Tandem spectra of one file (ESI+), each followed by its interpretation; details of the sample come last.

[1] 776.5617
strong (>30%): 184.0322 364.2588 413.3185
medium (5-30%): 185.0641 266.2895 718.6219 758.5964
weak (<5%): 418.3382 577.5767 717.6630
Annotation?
Best ion formula, uncertain: C45H79NO7P+. RT 1259 s.

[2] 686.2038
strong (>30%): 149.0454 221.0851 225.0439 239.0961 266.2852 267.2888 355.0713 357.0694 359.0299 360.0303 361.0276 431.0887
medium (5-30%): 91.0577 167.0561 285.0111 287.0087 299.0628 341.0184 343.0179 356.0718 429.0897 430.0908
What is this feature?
Reads as siloxane background ion. RT 1313 s.

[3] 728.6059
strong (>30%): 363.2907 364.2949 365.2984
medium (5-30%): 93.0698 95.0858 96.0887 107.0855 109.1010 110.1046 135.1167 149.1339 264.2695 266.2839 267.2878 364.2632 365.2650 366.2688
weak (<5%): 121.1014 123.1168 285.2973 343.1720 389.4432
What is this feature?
Best ion formula, uncertain: C42H82NO8+. RT 1269 s.

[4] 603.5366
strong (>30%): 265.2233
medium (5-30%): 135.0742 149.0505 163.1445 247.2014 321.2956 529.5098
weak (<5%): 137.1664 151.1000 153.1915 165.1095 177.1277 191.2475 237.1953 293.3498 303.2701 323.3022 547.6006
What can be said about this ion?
Best ion formula, uncertain: C39H71O4+. Some main peaks are unassigned, so the spectrum may be mixed. RT 1264 s.

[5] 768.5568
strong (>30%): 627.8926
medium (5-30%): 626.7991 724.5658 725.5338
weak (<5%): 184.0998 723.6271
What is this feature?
Best ion formula, uncertain: C43H79NO8P+. Some main peaks are unassigned, so the spectrum may be mixed. RT 1268 s.

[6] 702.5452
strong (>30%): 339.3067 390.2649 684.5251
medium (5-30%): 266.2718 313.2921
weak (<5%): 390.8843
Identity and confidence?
Best ion formula, uncertain: C39H77NO7P+. A better scan would help confirm this. RT 1309 s.

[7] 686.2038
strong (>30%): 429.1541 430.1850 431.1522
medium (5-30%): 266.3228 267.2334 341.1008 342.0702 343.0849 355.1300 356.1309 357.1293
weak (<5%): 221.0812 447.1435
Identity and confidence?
Reads as siloxane background ion. A better scan would help confirm this. RT 1313 s.

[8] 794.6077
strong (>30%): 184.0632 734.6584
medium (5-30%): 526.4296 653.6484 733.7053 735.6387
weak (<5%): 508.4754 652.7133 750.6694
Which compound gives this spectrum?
Best ion formula, uncertain: C46H85NO7P+. A better scan would help confirm this. RT 1299 s.

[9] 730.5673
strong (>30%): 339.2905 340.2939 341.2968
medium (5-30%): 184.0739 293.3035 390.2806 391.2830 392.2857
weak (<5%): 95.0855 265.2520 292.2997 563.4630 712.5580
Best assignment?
Best ion formula, uncertain: C41H79NO7P+. The selected precursor is its M+2 isotope peak. RT 1318 s.

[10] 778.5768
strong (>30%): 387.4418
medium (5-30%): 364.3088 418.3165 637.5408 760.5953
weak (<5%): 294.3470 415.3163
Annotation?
Best ion formula, uncertain: C45H81NO7P+. Some main peaks are unassigned, so the spectrum may be mixed. RT 1323 s.

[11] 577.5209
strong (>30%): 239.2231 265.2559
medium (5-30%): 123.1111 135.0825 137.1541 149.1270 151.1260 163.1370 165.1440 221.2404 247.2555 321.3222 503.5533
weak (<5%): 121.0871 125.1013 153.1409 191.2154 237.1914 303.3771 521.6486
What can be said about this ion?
Best ion formula, uncertain: C37H69O4+. A better scan would help confirm this. Some main peaks are unassigned, so the spectrum may be mixed. RT 1257 s.

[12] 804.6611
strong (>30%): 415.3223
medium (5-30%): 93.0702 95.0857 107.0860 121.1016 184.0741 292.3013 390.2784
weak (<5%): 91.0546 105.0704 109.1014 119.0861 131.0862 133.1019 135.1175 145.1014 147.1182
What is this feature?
Low-mass fragments fit 121.1016 C9H13+, 107.0860 C8H11+, 95.0857 C7H11+, 93.0702 C7H9+. RT 1311 s.

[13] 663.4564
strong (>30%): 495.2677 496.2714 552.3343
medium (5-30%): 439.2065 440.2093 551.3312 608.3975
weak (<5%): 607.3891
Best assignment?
Likely Tris(2,4-di-tert-butylphenyl)phosphate, CC(C)(C)c1ccc(OP(=O)(Oc2ccc(C(C)(C)C)cc2C(C)(C)C)Oc2ccc(C(C)(C)C)cc2C(C)(C)C)c(C(C)(C)C)c1 (C42H63O4P, [M+H]+). RT 1280 s.

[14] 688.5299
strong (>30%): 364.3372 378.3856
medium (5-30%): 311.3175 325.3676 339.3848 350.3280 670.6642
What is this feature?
Composition C38H75NO7P+; not identified further. A better scan would help confirm this. RT 1268 s.

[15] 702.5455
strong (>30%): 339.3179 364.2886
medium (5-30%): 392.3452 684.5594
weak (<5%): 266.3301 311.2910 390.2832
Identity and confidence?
Composition C39H77NO7P+; not identified further. A better scan would help confirm this. RT 1319 s.

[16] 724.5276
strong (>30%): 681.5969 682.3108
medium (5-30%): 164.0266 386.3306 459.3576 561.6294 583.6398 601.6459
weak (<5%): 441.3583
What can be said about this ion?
Composition C39H76NNaO7P+; not identified further. A better scan would help confirm this. Some main peaks are unassigned, so the spectrum may be mixed. RT 1312 s.

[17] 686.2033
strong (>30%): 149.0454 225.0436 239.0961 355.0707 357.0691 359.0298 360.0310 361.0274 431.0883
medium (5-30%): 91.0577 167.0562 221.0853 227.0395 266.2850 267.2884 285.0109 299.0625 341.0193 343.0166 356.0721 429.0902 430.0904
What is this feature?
Reads as siloxane background ion. RT 1321 s.

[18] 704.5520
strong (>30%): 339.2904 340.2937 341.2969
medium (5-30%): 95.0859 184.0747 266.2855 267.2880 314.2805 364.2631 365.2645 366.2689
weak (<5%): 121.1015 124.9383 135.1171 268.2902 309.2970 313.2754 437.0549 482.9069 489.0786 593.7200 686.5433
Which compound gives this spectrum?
Best ion formula, uncertain: C39H77NO7P+. The selected precursor is its M+2 isotope peak. RT 1313 s.

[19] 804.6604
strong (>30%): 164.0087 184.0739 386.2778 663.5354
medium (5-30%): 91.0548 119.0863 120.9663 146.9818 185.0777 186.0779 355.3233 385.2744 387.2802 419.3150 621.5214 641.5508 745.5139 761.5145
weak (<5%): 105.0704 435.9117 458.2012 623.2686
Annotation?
Low-mass fragments fit 119.0863 C9H11+, 91.0548 C7H7+. RT 1301 s.

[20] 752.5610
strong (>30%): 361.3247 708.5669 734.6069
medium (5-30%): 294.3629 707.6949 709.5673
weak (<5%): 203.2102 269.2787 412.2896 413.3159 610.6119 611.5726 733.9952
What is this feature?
A weak lead: PE 38:3, C43H80NO8P, [M+H-H2O]+. RT 1318 s.

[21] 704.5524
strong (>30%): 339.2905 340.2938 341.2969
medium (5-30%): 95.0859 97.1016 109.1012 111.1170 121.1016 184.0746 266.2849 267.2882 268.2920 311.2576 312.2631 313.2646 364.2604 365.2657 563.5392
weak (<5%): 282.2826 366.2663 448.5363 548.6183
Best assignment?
Best ion formula, uncertain: C39H77NO7P+. The selected precursor is its M+2 isotope peak. RT 1321 s.

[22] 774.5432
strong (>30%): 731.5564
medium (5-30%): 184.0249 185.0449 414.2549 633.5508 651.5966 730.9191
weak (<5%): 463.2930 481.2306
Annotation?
Best ion formula, uncertain: C43H78NNaO7P+. A better scan would help confirm this. Some main peaks are unassigned, so the spectrum may be mixed. RT 1325 s.

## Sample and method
Organism or sample type: Homo sapiens
MS platform: LTQ Orbitrap Velos
Time: 48 h
Strain: HEK293T
Material: cells
Treatment: viral protein S plasmid
Project: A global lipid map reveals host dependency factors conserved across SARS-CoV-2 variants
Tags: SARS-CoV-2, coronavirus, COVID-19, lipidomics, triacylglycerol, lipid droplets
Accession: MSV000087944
